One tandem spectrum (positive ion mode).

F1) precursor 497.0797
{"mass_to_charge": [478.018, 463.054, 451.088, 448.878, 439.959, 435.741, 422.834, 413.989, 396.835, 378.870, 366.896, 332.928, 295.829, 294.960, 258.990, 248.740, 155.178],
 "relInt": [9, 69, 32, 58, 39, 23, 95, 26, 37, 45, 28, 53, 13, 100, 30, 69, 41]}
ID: Reads as inorganic or metal-containing ion. Retention 258 s.

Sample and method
Organism: Fungi
Acquired on: amaZon X
Preparation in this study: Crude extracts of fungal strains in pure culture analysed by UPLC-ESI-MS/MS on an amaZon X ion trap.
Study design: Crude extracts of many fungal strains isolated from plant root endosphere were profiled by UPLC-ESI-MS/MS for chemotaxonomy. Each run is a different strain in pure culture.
Method: UPLC-ESI-MS/MS, amaZon X
Material: crude extract of pure fungal culture
Setting: root endosphere isolate
Title: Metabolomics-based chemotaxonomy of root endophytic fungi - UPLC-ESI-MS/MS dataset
Keywords: Endophytes, Fungi
Accession: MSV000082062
